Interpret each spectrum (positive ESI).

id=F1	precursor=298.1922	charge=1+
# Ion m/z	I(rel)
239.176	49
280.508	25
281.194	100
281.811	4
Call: Ion formula probably C18H24N3O+. This scan alone may not settle the call. Some main peaks are unassigned, so the spectrum may be mixed. Observed at 160 s.

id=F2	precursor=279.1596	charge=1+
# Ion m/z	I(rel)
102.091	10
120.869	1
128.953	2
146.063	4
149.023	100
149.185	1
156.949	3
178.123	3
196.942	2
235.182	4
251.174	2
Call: Ion formula probably C16H23O4+. This scan alone may not settle the call. Estimated probability 0.69. Observed at 163 s.
Chance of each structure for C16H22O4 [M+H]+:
  Dibutyl phthalate, CCCCOC(=O)c1ccccc1C(=O)OCCCC (0.17)
  Octyl hydrogen phthalate, CCCCCCCCOC(=O)c1ccccc1C(=O)O (0.03)
  Diisobutyl phthalate, CC(C)COC(=O)c1ccccc1C(=O)OCC(C)C (0.03)
  not listed (0.77)
Peaks:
  149.023 = C8H5O3+

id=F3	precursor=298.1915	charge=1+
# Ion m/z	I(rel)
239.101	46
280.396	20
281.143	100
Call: Ion formula probably C18H24N3O+. This scan alone may not settle the call. Some main peaks are unassigned, so the spectrum may be mixed. Observed at 169 s.

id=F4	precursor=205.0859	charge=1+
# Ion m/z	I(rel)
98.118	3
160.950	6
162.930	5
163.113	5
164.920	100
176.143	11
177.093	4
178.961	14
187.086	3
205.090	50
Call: Ion formula probably C12H13O3+. This scan alone may not settle the call. Observed at 173 s.

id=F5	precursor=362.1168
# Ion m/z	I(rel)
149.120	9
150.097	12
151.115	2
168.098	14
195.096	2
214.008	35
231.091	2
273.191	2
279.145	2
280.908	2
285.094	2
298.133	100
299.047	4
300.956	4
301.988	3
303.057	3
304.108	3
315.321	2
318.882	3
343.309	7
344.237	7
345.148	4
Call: The ion is C17H20N3O4S+. This scan alone may not settle the call. Observed at 178 s.

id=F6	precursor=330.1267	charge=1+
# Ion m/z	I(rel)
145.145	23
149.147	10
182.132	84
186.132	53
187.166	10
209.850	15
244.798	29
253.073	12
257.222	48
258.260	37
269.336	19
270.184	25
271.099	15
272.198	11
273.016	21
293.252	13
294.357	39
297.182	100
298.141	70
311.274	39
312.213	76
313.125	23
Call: The ion is C17H20N3O2S+. This scan alone may not settle the call. Observed at 191 s.

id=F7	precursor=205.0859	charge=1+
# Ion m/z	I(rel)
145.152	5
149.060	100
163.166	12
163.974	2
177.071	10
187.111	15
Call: Ion formula probably C12H13O3+. This scan alone may not settle the call. Estimated probability 0.77. Observed at 207 s.
Peaks:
  149.060 = C9H9O2+ (C3H4O lost)

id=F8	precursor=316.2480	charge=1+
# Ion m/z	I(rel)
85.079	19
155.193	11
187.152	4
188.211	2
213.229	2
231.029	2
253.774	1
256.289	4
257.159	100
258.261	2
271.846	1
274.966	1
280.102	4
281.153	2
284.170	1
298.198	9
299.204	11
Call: Ion formula probably C17H34NO4+. This scan alone may not settle the call. Some main peaks are unassigned, so the spectrum may be mixed. Observed at 208 s.

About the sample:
Organism: Homo sapiens
Method: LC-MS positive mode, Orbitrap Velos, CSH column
Material: plasma
Extract: modified Folch chloroform/methanol
Dataset: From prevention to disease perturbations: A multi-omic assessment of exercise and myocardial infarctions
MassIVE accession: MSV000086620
